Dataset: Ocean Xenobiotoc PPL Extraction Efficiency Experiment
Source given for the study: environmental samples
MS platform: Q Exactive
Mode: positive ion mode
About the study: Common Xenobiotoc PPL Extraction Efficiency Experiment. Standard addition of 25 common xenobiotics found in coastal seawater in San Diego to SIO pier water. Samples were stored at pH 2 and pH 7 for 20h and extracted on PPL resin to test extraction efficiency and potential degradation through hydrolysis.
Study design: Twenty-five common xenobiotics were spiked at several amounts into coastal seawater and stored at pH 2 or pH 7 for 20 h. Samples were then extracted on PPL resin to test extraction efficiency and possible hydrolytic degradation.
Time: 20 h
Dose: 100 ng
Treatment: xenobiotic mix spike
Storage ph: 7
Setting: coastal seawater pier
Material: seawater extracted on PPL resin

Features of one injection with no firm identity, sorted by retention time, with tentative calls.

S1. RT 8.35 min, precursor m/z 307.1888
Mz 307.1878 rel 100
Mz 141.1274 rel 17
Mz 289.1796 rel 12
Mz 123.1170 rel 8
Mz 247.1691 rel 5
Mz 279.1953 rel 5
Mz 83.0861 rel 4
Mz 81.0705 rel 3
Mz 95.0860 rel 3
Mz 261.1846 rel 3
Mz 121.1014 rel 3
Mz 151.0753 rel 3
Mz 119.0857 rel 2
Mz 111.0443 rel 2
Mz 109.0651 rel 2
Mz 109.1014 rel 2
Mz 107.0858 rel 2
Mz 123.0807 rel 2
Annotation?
Precursor loses H2O to 289.1796, CO to 279.1953, CH2O2 to 261.1846, C2H4O2 to 247.1691. Low-mass fragments fit 141.1274 C9H17O+, 123.1170 C9H15+, 83.0861 C6H11+. Formula candidates: C13H28ClN4O2+ (100% of fragment height). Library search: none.

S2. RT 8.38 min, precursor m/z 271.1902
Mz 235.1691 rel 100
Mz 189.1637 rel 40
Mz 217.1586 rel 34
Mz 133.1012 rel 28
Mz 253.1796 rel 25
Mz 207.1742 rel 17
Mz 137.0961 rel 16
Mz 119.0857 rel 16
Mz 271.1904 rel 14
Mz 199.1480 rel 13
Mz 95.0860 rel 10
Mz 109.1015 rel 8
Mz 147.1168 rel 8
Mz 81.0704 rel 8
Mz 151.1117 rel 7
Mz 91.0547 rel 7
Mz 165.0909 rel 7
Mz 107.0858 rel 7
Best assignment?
Precursor loses H2O to 253.1796, 2 H2O to 235.1691, 3 H2O to 217.1586, CH2O2 + H2O to 207.1742. C15H27O4+; most likely C15H26O4 as [M+H]+. No structure assigned. Likely class: Fatty Acyls. Confidence 0.83.

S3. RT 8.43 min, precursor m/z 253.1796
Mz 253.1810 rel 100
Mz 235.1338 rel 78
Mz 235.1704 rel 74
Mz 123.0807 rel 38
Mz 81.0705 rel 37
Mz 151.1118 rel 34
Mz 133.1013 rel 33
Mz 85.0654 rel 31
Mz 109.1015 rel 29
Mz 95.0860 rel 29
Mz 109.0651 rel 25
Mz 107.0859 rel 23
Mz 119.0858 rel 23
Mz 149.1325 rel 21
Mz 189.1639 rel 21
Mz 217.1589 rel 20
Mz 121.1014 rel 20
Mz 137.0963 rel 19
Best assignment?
Precursor loses H2O to 235.1704, 2 H2O to 217.1589, CH2O2 + H2O to 189.1639. Ion formula C15H25O3+; adduct and structure open. Confidence 1.00.
Candidates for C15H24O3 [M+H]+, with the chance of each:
9-(3,5-dimethylfuran-2-yl)-nonanoic acid, Cc1cc(C)c(CCCCCCCCC(=O)O)o1: 0.23
none of these: 0.77

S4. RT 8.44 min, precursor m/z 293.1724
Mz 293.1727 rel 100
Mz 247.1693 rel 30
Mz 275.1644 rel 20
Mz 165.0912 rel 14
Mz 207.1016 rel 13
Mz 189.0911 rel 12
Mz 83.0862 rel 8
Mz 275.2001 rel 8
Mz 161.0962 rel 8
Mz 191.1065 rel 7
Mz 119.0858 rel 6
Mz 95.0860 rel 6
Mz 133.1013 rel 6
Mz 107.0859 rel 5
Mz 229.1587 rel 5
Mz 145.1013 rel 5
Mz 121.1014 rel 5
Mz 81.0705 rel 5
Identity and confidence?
Tentative composition C15H26NaO4+. This spectrum alone may not be enough to confirm it. Confidence 0.61.

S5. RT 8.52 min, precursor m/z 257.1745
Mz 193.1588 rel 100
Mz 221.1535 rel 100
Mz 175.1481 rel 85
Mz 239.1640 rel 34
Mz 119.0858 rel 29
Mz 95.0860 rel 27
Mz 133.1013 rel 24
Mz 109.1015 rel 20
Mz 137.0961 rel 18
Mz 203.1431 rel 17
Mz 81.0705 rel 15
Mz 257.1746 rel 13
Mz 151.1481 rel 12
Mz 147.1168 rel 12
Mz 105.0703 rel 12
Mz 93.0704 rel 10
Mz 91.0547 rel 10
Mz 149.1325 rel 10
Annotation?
Precursor loses H2O to 239.1640, 2 H2O to 221.1535, 3 H2O to 203.1431, CH2O2 + H2O to 193.1588. A weak lead: FA 14:2;O2, C14H24O4, [M+H]+. Confidence 0.65.

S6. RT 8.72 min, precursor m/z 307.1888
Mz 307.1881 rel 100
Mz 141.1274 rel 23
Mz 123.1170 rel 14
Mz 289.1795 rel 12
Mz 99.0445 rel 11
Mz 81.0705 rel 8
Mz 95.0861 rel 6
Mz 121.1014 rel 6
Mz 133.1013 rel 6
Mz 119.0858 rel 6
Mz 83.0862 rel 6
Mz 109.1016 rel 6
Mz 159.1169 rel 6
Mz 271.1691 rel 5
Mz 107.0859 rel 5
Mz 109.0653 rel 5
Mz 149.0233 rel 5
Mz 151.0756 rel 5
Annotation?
Precursor loses H2O to 289.1795, 2 H2O to 271.1691. Low-mass fragments fit 141.1274 C9H17O+, 123.1170 C9H15+, 99.0445 C5H7O2+. Formula: undetermined. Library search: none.

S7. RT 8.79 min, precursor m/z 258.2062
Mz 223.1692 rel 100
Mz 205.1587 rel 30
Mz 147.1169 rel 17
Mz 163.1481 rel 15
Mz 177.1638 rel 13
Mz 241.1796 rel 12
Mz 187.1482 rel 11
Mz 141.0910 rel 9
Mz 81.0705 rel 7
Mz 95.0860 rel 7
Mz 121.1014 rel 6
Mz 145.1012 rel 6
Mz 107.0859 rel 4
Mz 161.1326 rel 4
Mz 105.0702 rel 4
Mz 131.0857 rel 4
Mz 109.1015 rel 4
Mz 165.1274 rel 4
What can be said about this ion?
Precursor loses NH3 to 241.1796, H2O + NH3 to 223.1692. C14H28NO3+; most likely C14H24O3 as [M+NH4]+. No structure assigned. A better scan would help confirm this. Confidence 0.90.

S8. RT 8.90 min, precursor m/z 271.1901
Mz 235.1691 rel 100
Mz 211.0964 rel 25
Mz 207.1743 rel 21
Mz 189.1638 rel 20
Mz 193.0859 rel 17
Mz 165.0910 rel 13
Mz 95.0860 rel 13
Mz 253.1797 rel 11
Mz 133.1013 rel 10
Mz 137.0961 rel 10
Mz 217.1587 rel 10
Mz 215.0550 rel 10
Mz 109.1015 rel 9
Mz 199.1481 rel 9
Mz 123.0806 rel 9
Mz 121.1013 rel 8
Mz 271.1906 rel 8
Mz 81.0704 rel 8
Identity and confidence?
Precursor loses H2O to 253.1797, 2 H2O to 235.1691, CH2O2 + H2O to 207.1743. Main product ions: 235.1691 C15H23O2+, 207.1743 C14H23O+, 189.1638 C14H21+. C15H27O4+; most likely C15H26O4 as [M+H]+. No structure assigned. Confidence 0.82.

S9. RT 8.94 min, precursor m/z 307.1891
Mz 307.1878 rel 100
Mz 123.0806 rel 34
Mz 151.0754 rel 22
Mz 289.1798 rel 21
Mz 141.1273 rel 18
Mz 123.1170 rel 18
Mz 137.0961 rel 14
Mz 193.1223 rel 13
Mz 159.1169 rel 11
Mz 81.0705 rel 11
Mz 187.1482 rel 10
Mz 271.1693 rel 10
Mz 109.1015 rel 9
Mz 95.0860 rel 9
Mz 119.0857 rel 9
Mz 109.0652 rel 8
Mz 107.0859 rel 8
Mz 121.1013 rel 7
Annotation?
Precursor loses H2O to 289.1798, 2 H2O to 271.1693. Low-mass fragments fit 141.1273 C9H17O+, 123.1170 C9H15+, 123.0806 C8H11O+. Formula: undetermined. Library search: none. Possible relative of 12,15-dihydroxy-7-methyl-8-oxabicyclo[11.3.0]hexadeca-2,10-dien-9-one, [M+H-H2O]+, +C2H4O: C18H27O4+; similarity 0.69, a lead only.

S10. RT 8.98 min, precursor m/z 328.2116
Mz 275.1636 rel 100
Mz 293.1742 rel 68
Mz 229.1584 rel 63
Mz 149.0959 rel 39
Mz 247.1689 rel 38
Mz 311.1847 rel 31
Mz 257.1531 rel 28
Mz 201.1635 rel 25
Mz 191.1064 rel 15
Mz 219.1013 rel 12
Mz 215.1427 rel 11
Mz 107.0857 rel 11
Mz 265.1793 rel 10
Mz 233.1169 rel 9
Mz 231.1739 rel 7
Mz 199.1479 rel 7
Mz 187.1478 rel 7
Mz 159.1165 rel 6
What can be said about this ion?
Precursor loses NH3 to 311.1847, H2O + NH3 to 293.1742. C17H30NO5+; most likely C17H26O5 as [M+NH4]+. No structure assigned. Confidence 1.00.

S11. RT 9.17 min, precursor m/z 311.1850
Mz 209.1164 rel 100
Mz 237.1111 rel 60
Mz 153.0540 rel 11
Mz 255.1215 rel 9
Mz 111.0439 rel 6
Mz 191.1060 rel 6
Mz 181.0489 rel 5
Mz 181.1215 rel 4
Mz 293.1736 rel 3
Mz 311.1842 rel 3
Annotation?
Ion formula C17H27O5+; adduct and structure open. A better scan would help confirm this.

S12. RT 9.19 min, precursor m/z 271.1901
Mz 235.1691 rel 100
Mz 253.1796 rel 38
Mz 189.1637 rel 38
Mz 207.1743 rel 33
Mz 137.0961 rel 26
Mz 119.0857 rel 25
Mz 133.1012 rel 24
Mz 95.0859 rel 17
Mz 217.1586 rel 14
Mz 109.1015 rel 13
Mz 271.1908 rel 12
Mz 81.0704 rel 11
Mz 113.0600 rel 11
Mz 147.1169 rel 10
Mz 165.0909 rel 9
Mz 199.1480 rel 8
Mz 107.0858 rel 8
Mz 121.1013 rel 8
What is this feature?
Precursor loses H2O to 253.1796, 2 H2O to 235.1691, 3 H2O to 217.1586, CH2O2 + H2O to 207.1743. C15H27O4+; most likely C15H26O4 as [M+H]+. No structure assigned. Likely class: Fatty Acyls. Confidence 0.84.

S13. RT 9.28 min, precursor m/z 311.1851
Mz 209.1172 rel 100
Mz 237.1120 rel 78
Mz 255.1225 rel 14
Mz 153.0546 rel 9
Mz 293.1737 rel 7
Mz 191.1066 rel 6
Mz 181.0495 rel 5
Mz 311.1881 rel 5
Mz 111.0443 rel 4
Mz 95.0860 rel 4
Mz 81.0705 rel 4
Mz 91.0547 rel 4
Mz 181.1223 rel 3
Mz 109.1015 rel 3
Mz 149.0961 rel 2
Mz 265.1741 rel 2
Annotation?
Precursor loses C4H8 to 255.1225. Tentative composition C17H27O5+. Confidence 0.89.

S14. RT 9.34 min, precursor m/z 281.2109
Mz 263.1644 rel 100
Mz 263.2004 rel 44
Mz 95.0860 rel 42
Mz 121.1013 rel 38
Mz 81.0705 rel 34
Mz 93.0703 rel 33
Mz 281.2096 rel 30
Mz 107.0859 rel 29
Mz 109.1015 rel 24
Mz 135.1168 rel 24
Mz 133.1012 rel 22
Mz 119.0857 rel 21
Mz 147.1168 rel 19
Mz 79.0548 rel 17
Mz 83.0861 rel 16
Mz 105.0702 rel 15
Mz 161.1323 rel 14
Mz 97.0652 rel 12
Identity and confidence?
Precursor loses H2O to 263.2004. Fragment formulas: 263.2004 C17H27O2+, 95.0860 C7H11+, 81.0705 C6H9+. Ion formula C17H29O3+; adduct and structure open. Confidence 1.00.

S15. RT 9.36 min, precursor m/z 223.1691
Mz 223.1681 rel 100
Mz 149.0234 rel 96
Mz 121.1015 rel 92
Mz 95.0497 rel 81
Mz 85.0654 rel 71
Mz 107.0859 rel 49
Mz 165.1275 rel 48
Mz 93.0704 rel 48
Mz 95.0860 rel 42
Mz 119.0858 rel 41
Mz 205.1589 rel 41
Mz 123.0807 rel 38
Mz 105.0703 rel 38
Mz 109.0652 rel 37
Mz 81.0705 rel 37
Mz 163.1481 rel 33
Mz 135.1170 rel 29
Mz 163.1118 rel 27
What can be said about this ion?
Precursor loses H2O to 205.1589, C2H4O2 to 163.1481. C14H23O2+; most likely C14H22O2 as [M+H]+. No structure assigned. Confidence 0.77.

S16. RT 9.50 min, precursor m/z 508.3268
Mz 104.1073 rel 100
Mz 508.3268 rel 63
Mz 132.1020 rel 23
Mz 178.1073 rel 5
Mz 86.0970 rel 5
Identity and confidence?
Likely CCC=CCC=CCC=CCC=CCC=CCC(=O)OCC(O)COC(OCC[N+](C)(C)C)C(=O)[O-] or a close isomer (C28H45NO7, [M+H]+). Confidence 0.71.
Candidates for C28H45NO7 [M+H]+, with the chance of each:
CCC=CCC=CCC=CCC=CCC=CCC(=O)OCC(O)COC(OCC[N+](C)(C)C)C(=O)[O-]: 0.71
none of these: 0.29

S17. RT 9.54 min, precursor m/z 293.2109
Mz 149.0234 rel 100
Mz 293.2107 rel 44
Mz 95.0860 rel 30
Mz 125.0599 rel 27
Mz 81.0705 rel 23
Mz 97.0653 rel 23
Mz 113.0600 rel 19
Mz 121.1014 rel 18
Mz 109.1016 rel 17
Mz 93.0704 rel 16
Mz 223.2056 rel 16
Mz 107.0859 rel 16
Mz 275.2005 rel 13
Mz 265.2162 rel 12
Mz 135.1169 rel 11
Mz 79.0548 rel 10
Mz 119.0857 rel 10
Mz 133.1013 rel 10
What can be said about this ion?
Precursor loses H2O to 275.2005, CO to 265.2162. Ion formula C18H29O3+; adduct and structure open. Confidence 1.00.

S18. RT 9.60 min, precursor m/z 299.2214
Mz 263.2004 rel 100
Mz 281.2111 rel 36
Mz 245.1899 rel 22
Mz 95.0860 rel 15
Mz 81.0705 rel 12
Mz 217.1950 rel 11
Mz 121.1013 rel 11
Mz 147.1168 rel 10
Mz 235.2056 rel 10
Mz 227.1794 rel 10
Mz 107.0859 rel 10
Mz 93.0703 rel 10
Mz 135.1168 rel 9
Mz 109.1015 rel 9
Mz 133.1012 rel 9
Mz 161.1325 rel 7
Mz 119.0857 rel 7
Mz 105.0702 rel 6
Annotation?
Precursor loses H2O to 281.2111, 2 H2O to 263.2004, 3 H2O to 245.1899. Assigned ions: 281.2111 C17H29O3+, 263.2004 C17H27O2+, 245.1899 C17H25O+, 95.0860 C7H11+. Ion formula C17H31O4+; adduct and structure open. Confidence 1.00.

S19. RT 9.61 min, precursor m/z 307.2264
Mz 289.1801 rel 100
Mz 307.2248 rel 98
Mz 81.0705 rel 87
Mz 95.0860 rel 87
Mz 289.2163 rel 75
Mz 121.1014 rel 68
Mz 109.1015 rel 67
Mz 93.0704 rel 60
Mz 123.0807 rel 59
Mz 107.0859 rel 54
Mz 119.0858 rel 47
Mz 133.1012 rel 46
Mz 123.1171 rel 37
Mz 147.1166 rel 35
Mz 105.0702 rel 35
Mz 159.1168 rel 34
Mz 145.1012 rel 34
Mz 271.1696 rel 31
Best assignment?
Precursor loses H2O to 289.2163. Assigned ions: 95.0860 C7H11+, 81.0705 C6H9+. Ion formula C19H31O3+; adduct and structure open. Confidence 1.00.

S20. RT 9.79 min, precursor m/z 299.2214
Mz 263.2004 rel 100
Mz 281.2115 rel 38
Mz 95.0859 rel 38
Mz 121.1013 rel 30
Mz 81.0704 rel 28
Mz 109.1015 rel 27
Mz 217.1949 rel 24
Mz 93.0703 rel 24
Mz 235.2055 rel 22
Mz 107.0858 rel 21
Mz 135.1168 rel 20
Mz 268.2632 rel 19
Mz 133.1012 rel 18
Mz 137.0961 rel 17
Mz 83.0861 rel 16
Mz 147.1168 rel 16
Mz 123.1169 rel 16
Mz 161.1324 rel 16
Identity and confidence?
Precursor loses H2O to 281.2115, 2 H2O to 263.2004, CH2O2 + H2O to 235.2055. Fragment formulas: 281.2115 C17H29O3+, 263.2004 C17H27O2+, 217.1949 C16H25+, 109.1015 C8H13+, 95.0859 C7H11+, 81.0704 C6H9+. Ion formula C17H31O4+; adduct and structure open. Confidence 1.00.

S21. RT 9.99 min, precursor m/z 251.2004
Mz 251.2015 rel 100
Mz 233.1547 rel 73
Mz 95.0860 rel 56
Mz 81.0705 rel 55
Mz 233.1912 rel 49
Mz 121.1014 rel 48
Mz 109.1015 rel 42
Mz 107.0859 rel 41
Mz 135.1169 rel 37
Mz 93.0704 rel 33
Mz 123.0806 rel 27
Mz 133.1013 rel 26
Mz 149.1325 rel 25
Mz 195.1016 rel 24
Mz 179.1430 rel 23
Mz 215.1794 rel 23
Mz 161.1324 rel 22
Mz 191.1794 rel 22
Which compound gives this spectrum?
Precursor loses H2O to 233.1912, 2 H2O to 215.1794, C2H4O2 to 191.1794. Ion formula C16H27O2+; adduct and structure open. Confidence 1.00.

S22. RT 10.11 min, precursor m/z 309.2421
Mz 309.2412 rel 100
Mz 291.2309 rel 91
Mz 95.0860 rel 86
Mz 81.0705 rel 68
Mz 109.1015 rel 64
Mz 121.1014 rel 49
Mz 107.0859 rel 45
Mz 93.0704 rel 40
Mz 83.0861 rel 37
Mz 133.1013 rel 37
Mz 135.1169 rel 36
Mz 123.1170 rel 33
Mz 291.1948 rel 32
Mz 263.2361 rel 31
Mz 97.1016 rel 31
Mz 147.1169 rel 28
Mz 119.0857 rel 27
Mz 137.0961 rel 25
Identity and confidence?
Fragment formulas: 109.1015 C8H13+, 95.0860 C7H11+, 81.0705 C6H9+. Ion formula C19H33O3+; adduct and structure open. Confidence 0.99.

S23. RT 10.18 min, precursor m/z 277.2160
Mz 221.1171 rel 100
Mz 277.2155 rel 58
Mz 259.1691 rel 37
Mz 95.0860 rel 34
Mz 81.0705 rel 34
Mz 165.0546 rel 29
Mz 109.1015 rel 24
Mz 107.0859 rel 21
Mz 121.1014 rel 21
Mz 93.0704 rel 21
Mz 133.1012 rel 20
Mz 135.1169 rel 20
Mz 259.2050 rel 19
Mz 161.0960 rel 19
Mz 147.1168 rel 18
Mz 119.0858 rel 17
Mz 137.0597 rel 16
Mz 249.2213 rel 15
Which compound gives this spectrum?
Precursor loses H2O to 259.2050, CO to 249.2213. Ion formula C18H29O2+; adduct and structure open. Confidence 1.00.

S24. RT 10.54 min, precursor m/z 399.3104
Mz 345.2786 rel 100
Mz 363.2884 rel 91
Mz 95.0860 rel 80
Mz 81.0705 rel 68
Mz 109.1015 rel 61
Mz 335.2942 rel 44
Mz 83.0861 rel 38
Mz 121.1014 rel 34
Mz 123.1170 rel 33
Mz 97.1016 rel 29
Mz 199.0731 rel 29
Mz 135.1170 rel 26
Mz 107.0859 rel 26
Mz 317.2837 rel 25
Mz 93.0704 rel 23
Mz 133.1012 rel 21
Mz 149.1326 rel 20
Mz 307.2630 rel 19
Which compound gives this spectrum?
Precursor loses 3 H2O to 345.2786, CH2O2 + H2O to 335.2942. Main product ions: 345.2786 C23H37O2+, 109.1015 C8H13+, 95.0860 C7H11+, 81.0705 C6H9+. C23H43O5+; most likely C23H42O5 as [M+H]+. No structure assigned. Confidence 0.82.

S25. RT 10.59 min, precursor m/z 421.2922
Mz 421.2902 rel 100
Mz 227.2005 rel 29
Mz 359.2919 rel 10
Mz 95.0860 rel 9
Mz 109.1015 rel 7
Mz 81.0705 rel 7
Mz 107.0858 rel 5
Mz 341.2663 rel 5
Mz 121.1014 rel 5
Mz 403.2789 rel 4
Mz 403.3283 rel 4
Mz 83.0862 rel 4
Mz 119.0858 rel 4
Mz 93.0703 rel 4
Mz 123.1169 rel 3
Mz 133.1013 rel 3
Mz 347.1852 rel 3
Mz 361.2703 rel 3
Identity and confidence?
Low-mass fragments fit 109.1015 C8H13+, 95.0860 C7H11+, 81.0705 C6H9+. Formula candidates: C23H42NaO5+ (80% of fragment height). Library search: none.
